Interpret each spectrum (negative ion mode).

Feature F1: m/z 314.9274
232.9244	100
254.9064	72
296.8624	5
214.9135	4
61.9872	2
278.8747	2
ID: Reads as inorganic or metal-containing ion. Elutes at 1.2 min. Energy setting: 30.

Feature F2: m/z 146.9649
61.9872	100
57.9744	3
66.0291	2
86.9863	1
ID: Reads as inorganic or metal-containing ion. Elutes at 1.2 min. Energy setting: 30.

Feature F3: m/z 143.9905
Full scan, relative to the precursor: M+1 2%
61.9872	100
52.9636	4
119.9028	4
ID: Probably not a sample metabolite as such: salt cluster ion, C2H3NO5Na-. A better scan would help confirm this. Elutes at 1.2 min. Energy setting: 30.

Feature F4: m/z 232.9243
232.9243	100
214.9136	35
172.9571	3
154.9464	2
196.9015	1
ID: Reads as inorganic or metal-containing ion. Elutes at 1.2 min. Energy setting: 30.

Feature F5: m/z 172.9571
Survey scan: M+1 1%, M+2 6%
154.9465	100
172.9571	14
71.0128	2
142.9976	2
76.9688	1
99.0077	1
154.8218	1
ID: Reads as inorganic or metal-containing ion. Elutes at 1.2 min. Energy setting: 30.

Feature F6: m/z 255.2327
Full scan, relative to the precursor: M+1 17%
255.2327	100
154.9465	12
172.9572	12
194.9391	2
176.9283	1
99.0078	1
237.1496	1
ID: Likely formula C16H32O2 ([M-H]-, ion C16H31O2-). Elutes at 1.2 min. Energy setting: 30.

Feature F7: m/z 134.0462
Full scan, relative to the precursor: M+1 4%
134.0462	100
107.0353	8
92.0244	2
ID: Reads as inorganic or metal-containing ion. A better scan would help confirm this. Elutes at 1.2 min. Energy setting: 30.

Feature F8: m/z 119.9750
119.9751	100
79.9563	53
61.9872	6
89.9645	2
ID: Ion formula probably C2H2NO3S-. Elutes at 1.2 min. Energy setting: 30.

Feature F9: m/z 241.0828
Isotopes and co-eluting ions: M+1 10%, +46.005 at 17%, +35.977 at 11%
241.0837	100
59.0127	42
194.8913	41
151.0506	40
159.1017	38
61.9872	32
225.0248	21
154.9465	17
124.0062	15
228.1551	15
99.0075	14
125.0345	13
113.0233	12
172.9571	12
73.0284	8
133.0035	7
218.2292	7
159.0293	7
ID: Composition C10H13N2O5-; not identified further. Elutes at 1.2 min. Energy setting: 30.

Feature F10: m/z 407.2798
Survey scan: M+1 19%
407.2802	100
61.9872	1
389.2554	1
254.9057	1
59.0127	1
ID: Ion formula probably C24H39O5-. A better scan would help confirm this. Elutes at 1.3 min. Energy setting: 30.

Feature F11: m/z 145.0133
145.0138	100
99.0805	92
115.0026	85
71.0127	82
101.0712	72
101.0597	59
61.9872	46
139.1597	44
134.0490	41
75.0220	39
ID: Ion formula probably C5H5O5-. A better scan would help confirm this. The spectrum may be mixed. Elutes at 1.3 min. Energy setting: 30.

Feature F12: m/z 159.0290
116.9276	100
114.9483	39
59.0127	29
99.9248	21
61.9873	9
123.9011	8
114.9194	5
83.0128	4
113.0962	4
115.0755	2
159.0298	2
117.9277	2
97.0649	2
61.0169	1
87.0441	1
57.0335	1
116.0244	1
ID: Composition C6H7O5-; not identified further. Much of the strong signal is not assigned to this ion. The spectrum may be mixed. Elutes at 1.3 min. Energy setting: 30.

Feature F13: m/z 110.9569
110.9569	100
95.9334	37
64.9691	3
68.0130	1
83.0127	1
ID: Reads as inorganic or metal-containing ion. The spectrum may be mixed. Elutes at 1.3 min. Energy setting: 30.

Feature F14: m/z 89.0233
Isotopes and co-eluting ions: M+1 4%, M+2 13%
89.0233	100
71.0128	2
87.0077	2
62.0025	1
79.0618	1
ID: Likely formula C3H6O3 ([M-H]-, ion C3H5O3-). Elutes at 1.3 min. Energy setting: 30.

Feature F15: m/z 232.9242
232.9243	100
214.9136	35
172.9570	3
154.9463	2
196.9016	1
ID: Reads as inorganic or metal-containing ion. Elutes at 1.3 min. Energy setting: 30.

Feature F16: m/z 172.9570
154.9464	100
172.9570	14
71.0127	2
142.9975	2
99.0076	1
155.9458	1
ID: Reads as inorganic or metal-containing ion. Elutes at 1.3 min. Energy setting: 30.

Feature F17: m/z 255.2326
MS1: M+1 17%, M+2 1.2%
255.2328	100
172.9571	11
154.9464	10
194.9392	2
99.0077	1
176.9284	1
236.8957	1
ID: Likely formula C16H32O2 ([M-H]-, ion C16H31O2-). Elutes at 1.3 min. Energy setting: 30.

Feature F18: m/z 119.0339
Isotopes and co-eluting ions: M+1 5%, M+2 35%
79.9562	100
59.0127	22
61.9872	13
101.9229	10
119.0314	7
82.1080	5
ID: Neutral losses: C2H4O2 to 59.0127. Elutes at 1.3 min. Energy setting: 30.

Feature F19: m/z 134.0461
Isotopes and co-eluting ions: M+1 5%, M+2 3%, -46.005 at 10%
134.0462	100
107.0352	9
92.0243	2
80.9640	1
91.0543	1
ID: Reads as inorganic or metal-containing ion. A better scan would help confirm this. Elutes at 1.3 min. Energy setting: 30.

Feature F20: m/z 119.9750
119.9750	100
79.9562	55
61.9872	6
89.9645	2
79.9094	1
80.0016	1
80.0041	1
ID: Ion formula probably C2H2NO3S-. Elutes at 1.3 min. Energy setting: 30.
Peak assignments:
  89.9645 CNO2S- loss of CH2O
  119.9750 C2H2NO3S- (precursor)

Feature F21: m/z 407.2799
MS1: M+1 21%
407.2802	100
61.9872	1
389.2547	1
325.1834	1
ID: Ion formula probably C24H39O5-. A better scan would help confirm this. Elutes at 1.3 min. Energy setting: 30.

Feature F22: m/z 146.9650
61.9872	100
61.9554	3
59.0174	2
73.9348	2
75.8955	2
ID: Reads as inorganic or metal-containing ion. Elutes at 1.3 min. Energy setting: 30.

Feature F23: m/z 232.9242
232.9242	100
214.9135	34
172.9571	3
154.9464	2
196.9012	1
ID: Reads as inorganic or metal-containing ion. Elutes at 1.3 min. Energy setting: 30.

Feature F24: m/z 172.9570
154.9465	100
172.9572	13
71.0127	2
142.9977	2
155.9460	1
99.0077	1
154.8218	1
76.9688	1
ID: Reads as inorganic or metal-containing ion. Elutes at 1.3 min. Energy setting: 30.

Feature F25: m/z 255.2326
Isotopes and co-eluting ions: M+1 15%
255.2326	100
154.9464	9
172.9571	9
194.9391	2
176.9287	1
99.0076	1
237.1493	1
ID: Likely formula C16H32O2 ([M-H]-, ion C16H31O2-). Elutes at 1.4 min. Energy setting: 30.

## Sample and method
Source: Mus musculus
Mass spectrometer: Thermo Q Exactive HF-X Orbitrap
Method: HILIC negative mode
Extract: acetonitrile/methanol/water 4/4/2
Treatment: fasting 18 h
Material: Liver
Genotype: hepatic Pptc7 knockout
Sample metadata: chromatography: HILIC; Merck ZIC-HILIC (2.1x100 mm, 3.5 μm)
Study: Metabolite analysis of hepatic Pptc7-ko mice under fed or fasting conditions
